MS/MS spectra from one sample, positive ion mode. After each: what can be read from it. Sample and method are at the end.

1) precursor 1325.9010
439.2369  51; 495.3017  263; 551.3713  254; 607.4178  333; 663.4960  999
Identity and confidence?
Ion formula probably C84H127O8P2+. This ion alone may not settle the call. Much of the strong signal is not assigned to this ion. It comes off at 58.8 min.

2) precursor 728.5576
337.2877  225; 339.3120  54; 364.2891  383; 365.3165  120 C20H46O3P+; 390.3035  316; 392.3154  999 C24H42NO3+; 587.6017  35; 710.6174  195
Which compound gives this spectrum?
Ion formula probably C41H79NO7P+. This scan alone may not settle the call. (p = 0.70). It comes off at 58.9 min.

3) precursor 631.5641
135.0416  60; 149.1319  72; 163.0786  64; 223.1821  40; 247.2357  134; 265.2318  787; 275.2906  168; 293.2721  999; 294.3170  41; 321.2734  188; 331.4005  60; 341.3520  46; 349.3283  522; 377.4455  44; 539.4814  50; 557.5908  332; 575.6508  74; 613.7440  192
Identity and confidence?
Ion formula probably C41H75O4+. This scan alone may not settle the call. It comes off at 59.3 min.

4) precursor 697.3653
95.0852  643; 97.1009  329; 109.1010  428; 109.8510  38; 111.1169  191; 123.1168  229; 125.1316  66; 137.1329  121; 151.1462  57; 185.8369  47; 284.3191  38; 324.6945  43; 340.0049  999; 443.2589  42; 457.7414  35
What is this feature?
Fragments with one fitting formula: 137.1329 C10H17+, 123.1168 C9H15+, 111.1169 C8H15+, 109.1010 C8H13+, 97.1009 C7H13+, 95.0852 C7H11+. It comes off at 59.3 min.

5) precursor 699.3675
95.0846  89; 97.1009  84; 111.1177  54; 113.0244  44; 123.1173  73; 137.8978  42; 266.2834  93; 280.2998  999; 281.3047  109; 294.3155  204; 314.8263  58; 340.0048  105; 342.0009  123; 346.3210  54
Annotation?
Fragments with one fitting formula: 123.1173 C9H15+, 97.1009 C7H13+. It comes off at 59.4 min.

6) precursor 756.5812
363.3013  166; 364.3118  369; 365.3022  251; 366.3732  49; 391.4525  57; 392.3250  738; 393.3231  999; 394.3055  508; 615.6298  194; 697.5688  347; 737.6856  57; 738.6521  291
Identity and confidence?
Ion formula probably C43H81NO7P+. What was isolated is the M+2 isotope of that ion. It comes off at 59.4 min.

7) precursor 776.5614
120.9662  81; 145.9979  30; 164.0085  239; 184.0735  999 C5H15NO4P+; 185.0770  58; 186.0778  30; 307.2995  43 C21H39O+; 385.2742  123 C25H37O3+; 465.2378  67; 613.5561  78 C41H73O3+; 635.5372  149; 733.5143  500 C43H74O7P+ loss of C2H5N
Identity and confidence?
Ion formula probably C45H79NO7P+. This scan alone may not settle the call. (p = 0.69). It comes off at 59.4 min.

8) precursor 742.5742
95.0853  80 C7H11+; 97.1009  55 C7H13+; 109.1011  66 C8H13+; 121.1012  67 C9H13+; 135.1171  62 C10H15+; 146.9819  126; 184.0735  493 C5H15NO4P+; 292.3000  69 C20H38N+; 306.3159  94 C21H40N+; 325.2737  89 C20H37O3+; 337.2742  81 C21H37O3+; 339.2895  999 C21H39O3+; 353.3051  711 C22H41O3+; 367.3211  81 C23H43O3+; 390.2771  113 C20H41NO4P+; 404.2924  163 C21H43NO4P+; 537.5247  100 C35H69O3+; 683.4984  136 C39H72O7P+ loss of C3H9N
Identity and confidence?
Ion formula probably C42H81NO7P+. It comes off at 59.5 min.

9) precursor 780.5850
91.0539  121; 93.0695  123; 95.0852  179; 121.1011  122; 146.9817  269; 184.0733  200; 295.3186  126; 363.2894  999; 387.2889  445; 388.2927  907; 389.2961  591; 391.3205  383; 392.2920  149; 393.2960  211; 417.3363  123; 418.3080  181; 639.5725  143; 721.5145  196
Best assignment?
Neutral losses: C3H9N to 721.5145. Fragments with one fitting formula: 121.1011 C9H13+, 95.0852 C7H11+, 93.0695 C7H9+, 91.0539 C7H7+. It comes off at 59.6 min.

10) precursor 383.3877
95.0853  222 C7H11+; 97.1010  279 C7H13+; 103.0752  439 C5H11O2+; 109.1011  142 C8H13+; 117.0909  199 C6H13O2+; 121.1011  194 C9H13+; 125.0961  201 C8H13O+; 135.1169  248 C10H15+; 139.1118  230 C9H15O+; 149.1326  237 C11H17+; 153.1275  167 C10H17O+; 163.1483  132 C12H19+; 215.2007  135 C13H27O2+; 229.2162  139 C14H29O2+; 243.2321  138 C15H31O2+; 257.2477  125 C16H33O2+; 327.0781  749; 383.3884  999 C25H51O2+ precursor
Which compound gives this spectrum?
Ion C25H51O2+, likely [M+H]+ of C25H50O2; structure open. (p = 0.87). It comes off at 59.7 min.
Candidates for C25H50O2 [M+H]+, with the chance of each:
Methyl tetracosanoate, CCCCCCCCCCCCCCCCCCCCCCCC(=O)OC: 0.38
not listed: 0.62

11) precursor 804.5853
91.0539  217 C7H7+; 93.0696  208 C7H9+; 95.0852  212 C7H11+; 105.0697  177 C8H9+; 107.0853  122 C8H11+; 109.1010  106 C8H13+; 117.0698  120 C9H9+; 119.0854  181 C9H11+; 121.1011  146 C9H13+; 131.0855  171 C10H11+; 133.1011  111 C10H13+; 145.1011  99 C11H13+; 184.0733  999 C5H15NO4P+; 185.0770  112; 294.3154  202 C20H40N+; 320.3314  117 C22H42N+; 348.3628  143 C24H46N+; 387.2892  170 C25H39O3+
Which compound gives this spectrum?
Ion formula probably C47H83NO7P+. This scan alone may not settle the call. (p = 0.82). It comes off at 59.7 min.

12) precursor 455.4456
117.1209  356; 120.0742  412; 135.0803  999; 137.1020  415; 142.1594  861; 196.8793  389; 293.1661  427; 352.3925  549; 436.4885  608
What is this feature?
Ion formula probably C29H59O3+. This scan alone may not settle the call. It comes off at 59.7 min.

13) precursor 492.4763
228.2323  999 C14H30NO+; 247.2424  93 C18H31+; 256.2635  74 C16H34NO+; 264.2686  31; 265.2526  122 C18H33O+; 282.2794  308 C18H36NO+
Annotation?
Ion C32H62NO2+, likely [M+H]+ of C32H61NO2; structure open. (p = 0.80). It comes off at 59.8 min.
Candidates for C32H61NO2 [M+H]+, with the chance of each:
CCCCCCCCC=CCCCCCCCC(=O)NC(=O)CCCCCCCCCCCCC (in silico): 0.20
not listed: 0.80

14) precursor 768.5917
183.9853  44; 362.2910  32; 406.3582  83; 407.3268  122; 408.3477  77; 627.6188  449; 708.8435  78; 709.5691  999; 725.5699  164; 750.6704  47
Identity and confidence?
Ion formula probably C44H83NO7P+. This scan alone may not settle the call. Much of the strong signal is not assigned to this ion. It comes off at 59.9 min.

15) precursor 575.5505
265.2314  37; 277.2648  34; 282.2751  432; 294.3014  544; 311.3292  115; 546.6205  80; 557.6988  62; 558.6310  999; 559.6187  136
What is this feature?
Ion formula C37H71N2O2+; adduct and structure open. This scan alone may not settle the call. Much of the strong signal is not assigned to this ion. It comes off at 60.1 min.

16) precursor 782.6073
95.0853  40 C7H11+; 146.9819  412; 164.0085  44; 184.0736  432 C5H15NO4P+; 295.3192  38; 389.3057  540 C25H41O3+; 390.3090  999; 391.3121  666; 392.2926  124 C20H43NO4P+; 393.2963  161; 394.2987  86; 418.3402  43; 419.3432  42; 577.4962  90 C33H70O5P+; 577.5712  142 C42H73+; 599.4952  350; 641.5917  121; 723.5319  664 C42H76O7P+ loss of C3H9N
What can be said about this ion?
Ion formula probably C45H85NO7P+. This scan alone may not settle the call. (p = 0.70). It comes off at 60.2 min.

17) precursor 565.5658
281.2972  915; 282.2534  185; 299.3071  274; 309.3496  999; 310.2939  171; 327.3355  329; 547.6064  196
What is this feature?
Ion formula probably C36H73N2O2+. It comes off at 60.3 min.

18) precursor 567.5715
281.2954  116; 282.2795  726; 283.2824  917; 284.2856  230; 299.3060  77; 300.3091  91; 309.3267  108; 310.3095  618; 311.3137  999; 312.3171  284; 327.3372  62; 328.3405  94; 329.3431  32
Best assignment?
Ion formula C36H73N2O2+; adduct and structure open. What was isolated is the M+2 isotope of that ion. It comes off at 60.3 min.

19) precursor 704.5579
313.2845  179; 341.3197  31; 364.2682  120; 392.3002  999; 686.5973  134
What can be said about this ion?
Ion formula C39H79NO7P+; adduct and structure open. This scan alone may not settle the call. It comes off at 60.4 min.

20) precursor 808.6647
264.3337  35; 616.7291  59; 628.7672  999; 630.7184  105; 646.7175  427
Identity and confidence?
Ion formula C48H90NO8+; adduct and structure open. This scan alone may not settle the call. Much of the strong signal is not assigned to this ion. It comes off at 60.4 min.

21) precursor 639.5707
93.0695  152 C7H9+; 95.0852  243 C7H11+; 97.0646  149 C6H9O+; 97.1010  95 C7H13+; 105.0696  88 C8H9+; 107.0853  164 C8H11+; 109.1009  185 C8H13+; 119.0855  76 C9H11+; 121.1011  218 C9H13+; 135.1170  170 C10H15+; 254.0410  140; 283.2634  311 C18H35O2+; 284.2668  294; 307.2995  999 C21H39O+; 311.2941  341 C20H39O2+; 312.2979  333; 313.2526  99 C22H33O+; 621.5622  100 C43H73O2+ loss of H2O
What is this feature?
Ion formula probably C43H75O3+. It comes off at 60.5 min.

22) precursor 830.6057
385.2608  216 C24H35NO3+•; 446.3432  999 C31H44NO+; 812.6229  120
What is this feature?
Ion formula C49H85NO7P+; adduct and structure open. Likely class: Glycerophospholipids. This scan alone may not settle the call. (p = 0.97). It comes off at 60.6 min.

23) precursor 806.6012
93.0695  41 C7H9+; 121.1010  36; 184.0733  397 C5H15NO4P+; 185.0768  54; 186.0776  35; 320.3313  35; 323.3503  41; 385.2739  323 C25H37O3+; 386.2770  571; 387.2801  340; 389.3049  999 C25H41O3+; 415.3206  115 C27H43O3+; 417.3362  103 C27H45O3+; 418.3078  186 C22H45NO4P+; 420.3236  75 C22H47NO4P+; 421.3272  121; 422.3295  60; 762.5426  36
Identity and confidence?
Ion formula probably C47H85NO7P+. (p = 0.80). It comes off at 60.6 min.

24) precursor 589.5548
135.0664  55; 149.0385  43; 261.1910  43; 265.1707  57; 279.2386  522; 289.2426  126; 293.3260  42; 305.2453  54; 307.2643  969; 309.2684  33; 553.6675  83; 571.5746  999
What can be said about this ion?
Ion formula C39H73O3+; adduct and structure open. This scan alone may not settle the call. It comes off at 60.6 min.

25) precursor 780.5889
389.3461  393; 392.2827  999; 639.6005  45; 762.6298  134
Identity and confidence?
Ion formula probably C45H83NO7P+. (p = 0.68). It comes off at 60.6 min.

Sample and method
Organism or sample type: Homo sapiens
Instrument: LTQ Orbitrap Velos
Time: 7 hours
Method: lipidomics, positive mode
Material: Calu-3 2B4 cells
Treatment: MERS-CoV delta35 mutant infection
Study: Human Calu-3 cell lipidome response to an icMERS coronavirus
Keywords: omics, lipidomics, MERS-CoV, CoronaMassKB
